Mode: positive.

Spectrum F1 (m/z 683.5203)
Trace | 272.128 [C16H18NO3+],280.154,326.165,382.222 [C20H32NO6+],217.125,218.157,245.136,174.130,291.147,263.151
Minor | 244.133 [C15H18NO2+],309.152,290.138,262.143,216.142,234.149 [C14H20NO2+],364.211 [C20H30NO5+]
Dominant | 308.149 [C16H22NO5+]
Result: Ion formula probably C38H71N2O8+. Estimated probability 0.58. tR 6.2 min.

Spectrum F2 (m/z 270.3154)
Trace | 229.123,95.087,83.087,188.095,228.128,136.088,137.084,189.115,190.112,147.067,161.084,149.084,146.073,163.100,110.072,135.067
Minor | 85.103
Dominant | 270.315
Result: The ion is C18H40N+. tR 6.3 min.

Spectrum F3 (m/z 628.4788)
Trace | 193.051,169.087 [C9H13O3+],179.036,285.014,355.073,225.078
Minor | 195.068 [C13H9NO+•],197.081 [C10H13O4+],223.064,151.077,240.062,259.083
Major | 149.060 [C9H9O2+],221.044 [C11H9O5+],257.066 [C11H13O7+],169.049 [C8H9O4+]
Dominant | 241.071 [C11H13O6+],239.055 [C11H11O6+]
Result: Ion formula probably C35H66NO8+. Estimated probability 0.71. tR 6.3 min.

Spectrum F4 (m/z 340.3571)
Trace | 89.079
Minor | 88.076 [C4H10NO+]
Dominant | 340.357 [precursor]
Result: Ion formula probably C22H46NO+. Estimated probability 0.72. tR 6.3 min.

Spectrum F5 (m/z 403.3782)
Trace | 157.015,107.071 [C4H11O3+],85.077,261.181,139.112 [C9H15O+],97.102,109.103,81.071,90.064,83.921
Minor | 133.086,85.103,185.084
Major | 151.097 [C6H15O4+],129.018
Dominant | 89.060
Result: Tentatively 2-[2-(2-octadecoxyethoxy)ethoxy]ethanol, CCCCCCCCCCCCCCCCCCOCCOCCOCCO or a related isomer (C24H50O4, [M+H]+). Estimated probability 0.56. tR 6.4 min.
Structure candidates for C24H50O4 [M+H]+, most likely first: 56% 2-[2-(2-octadecoxyethoxy)ethoxy]ethanol, CCCCCCCCCCCCCCCCCCOCCOCCOCCO; 4% CC(C)CCCCCCCCCCCCCCCOCCOCCOCCO (in silico); 40% something else

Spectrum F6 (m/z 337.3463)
Trace | 149.133 [C11H17+],321.315 [C22H41O+],137.134,135.119,303.310,267.272,121.103,125.134
Minor | 97.102 [C7H13+],109.101 [C8H13+],83.087,85.102 [C6H13+],298.310,123.117 [C9H15+],111.117 [C8H15+]
Major | 95.086 [C7H11+],81.070 [C6H9+]
Dominant | 337.346 [precursor]
Result: Ion formula probably C23H45O+. Estimated probability 0.68. tR 6.4 min.
Structure candidates for C23H44O [M+H]+, most likely first: 9% tricos-14-en-2-one, CCCCCCCCC=CCCCCCCCCCCCC(C)=O; 4% CCCCCCC=CCCCCC(=O)CCCCCCCCCC (in silico); 87% something else

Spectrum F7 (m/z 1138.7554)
Minor | 107.049 [C7H7O+],564.231,729.289,149.060 [C9H9O2+],83.050 [C5H7O+],220.177,732.418,620.293,205.122 [C13H17O2+],676.356,415.175 [C23H27O7+],730.295
Major | 163.112 [C11H15O+],619.290,675.352 [C40H51O9+],731.414 [C44H59O9+]
Dominant | 219.174 [C15H23O+],563.227
Result: Ion formula probably C69H104NO12+. Estimated probability 0.55. tR 6.4 min.
Structure candidates for C69H100O12 [M+NH4]+, most likely first: 11% CC(C)(C)c1cc(CCC(=O)OC(OC(=O)CCc2cc(C(C)(C)C)c(O)c(C(C)(C)C)c2)(OC(=O)CCc2cc(C(C)(C)C)c(O)c(C(C)(C)C)c2)OC(=O)CCc2cc(C(C)(C)C)c(O)c(C(C)(C)C)c2)cc(C(C)(C)C)c1O; 9% CC(C)(C)c1cc(CCC(=O)OCC(COC(=O)CCc2cc(C(C)(C)C)c(O)c(C(C)(C)C)c2)(COC(=O)CCc2cc(C(C)(C)C)c(O)c(C(C)(C)C)c2)COC(=O)CCc2cc(C(C)(C)C)c(O)c(C(C)(C)C)c2)ccc1O; 80% something else

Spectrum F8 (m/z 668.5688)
Trace | 141.165 [C10H21+],119.087 [C9H11+],110.073,90.064,337.754,286.907,80.976,83.087
Minor | 85.102 [C6H13+],177.115,371.233
Major | 133.086
Dominant | 89.060
Result: Ion C36H78NO9+, likely [M+NH4]+ of C36H74O9; structure open. Estimated probability 0.85. tR 6.5 min.
Structure candidates for C36H74O9 [M+NH4]+, most likely first: 26% CCCCCCCCCCOCCOCCOCCOCCOCCOCCOCCOCCOCCCCCCCCCC; 7% CCCCCCCCCCCCCCCCCCCCOCCOCCOCCOCCOCCOCCOCCOCCO (in silico); 67% something else

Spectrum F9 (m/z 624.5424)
Trace | 467.365,90.064,117.093,221.141,328.209,283.179,99.118,85.077,110.072,83.087,141.165,87.045
Minor | 177.112,624.536 [precursor]
Major | 133.086,85.102 [C6H13+],327.201 [C14H31O8+]
Dominant | 89.060
Result: Ion formula probably C34H74NO8+. Estimated probability 0.68. tR 6.5 min.
Structure candidates for C34H70O8 [M+NH4]+, most likely first: 30% CCCCCCCCCCOCCOCCOCCOCCOCCOCCOCCOCCCCCCCCCC; 6% CC(C)CCCC(C)CCCC(C)CCCC(C)CCOCCOCCOCCOCCOCCOCCOCCO; 6% CCCCCCCCCCCCCCCCCCCCOCCOCCOCCOCCOCCOCCOCCO (in silico); 58% something else

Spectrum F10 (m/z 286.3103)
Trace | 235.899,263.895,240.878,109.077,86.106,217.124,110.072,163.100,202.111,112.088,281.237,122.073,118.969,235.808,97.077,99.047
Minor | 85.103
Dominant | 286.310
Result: Ion formula probably C18H40NO+. A better scan would help confirm this. tR 6.5 min.

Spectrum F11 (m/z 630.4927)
Trace | 179.071 [C10H11O3+],315.149,167.073,141.056,241.048,371.213,196.072,298.142,221.047
Minor | 197.084 [C13H11NO+•],242.074,169.086 [C9H13O3+]
Major | 195.065 [C10H11O4+],297.133 [C15H21O6+],169.049 [C8H9O4+],223.060 [C11H11O5+],151.077
Dominant | 241.070 [C11H13O6+]
Result: Ion formula probably C35H68NO8+. Estimated probability 0.82. tR 6.6 min.

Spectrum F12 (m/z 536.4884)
Trace | 240.156,151.098,195.124 [C8H19O5+],239.127,471.799,489.815,134.090,90.064,117.092,83.087,86.106,318.796
Minor | 85.102 [C6H13+],379.305 [C20H43O6+],177.112
Major | 133.086
Dominant | 89.060,239.149 [C10H23O6+]
Result: Ion C30H66NO6+, likely [M+NH4]+ of C30H62O6; structure open. Estimated probability 0.80. tR 6.6 min.
Structure candidates for C30H62O6 [M+NH4]+, most likely first: 25% CCCCCCCCCCOCCOCCOCCOCCOCCOCCCCCCCCCC; 10% CCCCCCCCCCCCCCCCCCCCOCCOCCOCCOCCOCCO (in silico); 65% something else

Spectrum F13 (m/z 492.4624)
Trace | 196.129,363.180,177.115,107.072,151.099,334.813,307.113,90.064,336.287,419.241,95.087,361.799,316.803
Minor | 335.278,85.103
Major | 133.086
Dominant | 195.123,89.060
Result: By mass alone: 133.086 C6H13O3+, 89.060 C4H9O2+. tR 6.7 min.

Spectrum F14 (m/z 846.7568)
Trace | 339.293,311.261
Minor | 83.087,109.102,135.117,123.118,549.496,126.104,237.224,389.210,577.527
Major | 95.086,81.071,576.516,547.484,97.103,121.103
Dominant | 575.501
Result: By mass alone: 135.117 C10H15+, 95.086 C7H11+. tR 6.7 min.

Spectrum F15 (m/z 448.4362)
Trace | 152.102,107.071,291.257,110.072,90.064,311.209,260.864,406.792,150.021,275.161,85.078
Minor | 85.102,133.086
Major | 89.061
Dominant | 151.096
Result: By mass alone: 133.086 C6H13O3+, 85.102 C6H13+. tR 6.7 min.

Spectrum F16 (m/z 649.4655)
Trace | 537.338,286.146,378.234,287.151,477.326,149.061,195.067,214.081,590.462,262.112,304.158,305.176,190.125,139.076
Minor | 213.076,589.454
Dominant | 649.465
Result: Ion formula probably C36H66NaO8+. Another ion of the same compound would help confirm this. tR 6.7 min.

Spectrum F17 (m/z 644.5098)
Trace | 167.070 [C9H11O3+],139.075 [C8H11O2+],149.060 [C9H9O2+],185.081 [C9H13O4+],177.054 [C10H9O3+],121.066,211.063,343.212,194.931,123.082,98.986,193.052,169.088,212.067
Minor | 214.079,195.065 [C10H11O4+],231.086 [C10H15O6+]
Dominant | 213.076 [C10H13O5+]
Result: Ion C36H70NO8+, likely [M+NH4]+ of C36H66O8; structure open. Estimated probability 0.78. tR 6.8 min.

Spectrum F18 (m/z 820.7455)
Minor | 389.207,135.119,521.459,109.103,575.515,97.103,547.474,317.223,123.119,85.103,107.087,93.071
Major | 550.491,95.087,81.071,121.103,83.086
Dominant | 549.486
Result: By mass alone: 83.086 C6H11+. tR 6.8 min.

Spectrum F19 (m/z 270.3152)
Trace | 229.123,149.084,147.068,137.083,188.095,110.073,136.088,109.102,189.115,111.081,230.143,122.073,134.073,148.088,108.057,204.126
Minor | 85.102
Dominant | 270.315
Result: The ion is C18H40N+. tR 6.8 min.

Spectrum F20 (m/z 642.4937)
Trace | 194.928,121.065 [C8H9O+],183.068,137.060 [C8H9O2+],149.060 [C9H9O2+],98.986,167.073,195.068,231.090,341.200,447.355,151.039
Minor | 193.049 [C10H9O4+],165.057 [C12H7N+•],212.064,229.071 [C10H13O6+]
Major | 213.076 [C10H13O5+]
Dominant | 211.060 [C10H11O5+]
Result: Tentatively 4,6-bis(tridecoxycarbonyl)cyclohexane-1,3-dicarboxylic acid, CCCCCCCCCCCCCOC(=O)C1CC(C(=O)OCCCCCCCCCCCCC)C(C(=O)O)CC1C(=O)O or a related isomer (C36H64O8, [M+NH4]+). Estimated probability 0.50. tR 6.8 min.

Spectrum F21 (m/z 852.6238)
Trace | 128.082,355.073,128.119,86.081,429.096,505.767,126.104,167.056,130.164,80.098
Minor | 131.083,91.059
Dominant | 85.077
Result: By mass alone: 128.082 C5H10N3O+, 85.077 C4H9N2+. tR 6.8 min.

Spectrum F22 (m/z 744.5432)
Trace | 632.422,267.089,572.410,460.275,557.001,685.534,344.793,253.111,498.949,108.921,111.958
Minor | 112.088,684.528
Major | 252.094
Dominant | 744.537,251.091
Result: Formula candidates: C41H80NO6P2+ (77% of fragment height). tR 6.8 min.

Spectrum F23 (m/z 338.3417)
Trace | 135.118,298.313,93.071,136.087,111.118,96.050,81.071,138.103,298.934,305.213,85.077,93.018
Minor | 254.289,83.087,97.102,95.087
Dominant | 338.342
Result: The ion is C22H44NO+. A better scan would help confirm this. tR 6.8 min.

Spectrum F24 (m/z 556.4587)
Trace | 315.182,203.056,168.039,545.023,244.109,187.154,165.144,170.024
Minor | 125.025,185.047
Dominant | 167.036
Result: Ion formula probably C32H62NO6+. tR 6.9 min.

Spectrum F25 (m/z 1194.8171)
Trace | 676.355,415.174 [C23H27O7+],732.418,620.292,730.293
Minor | 619.289,675.352 [C40H51O9+],107.049 [C7H7O+ hydroxybenzyl],731.414,564.230,729.289 [C41H45O12+],220.177,205.122 [C13H17O2+],149.060 [C9H9O2+],83.050 [C5H7O+]
Major | 563.227,163.112 [C11H15O+]
Dominant | 219.174 [C15H23O+ (*Cc1cc(C(C)(C)C)c(O)c(C(C)(C)C)c1)]
Result: Likely Antioxidant 1010, CC(C)(C)c1cc(CCC(=O)OCC(COC(=O)CCc2cc(C(C)(C)C)c(O)c(C(C)(C)C)c2)(COC(=O)CCc2cc(C(C)(C)C)c(O)c(C(C)(C)C)c2)COC(=O)CCc2cc(C(C)(C)C)c(O)c(C(C)(C)C)c2)cc(C(C)(C)C)c1O (C73H108O12, [M+NH4]+). Estimated probability 0.84. tR 6.9 min.
Structure candidates for C73H108O12 [M+NH4]+, most likely first: 84% Antioxidant 1010, CC(C)(C)c1cc(CCC(=O)OCC(COC(=O)CCc2cc(C(C)(C)C)c(O)c(C(C)(C)C)c2)(COC(=O)CCc2cc(C(C)(C)C)c(O)c(C(C)(C)C)c2)COC(=O)CCc2cc(C(C)(C)C)c(O)c(C(C)(C)C)c2)cc(C(C)(C)C)c1O; 16% something else

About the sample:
MS platform: Q Exactive
Run type: blank
Project: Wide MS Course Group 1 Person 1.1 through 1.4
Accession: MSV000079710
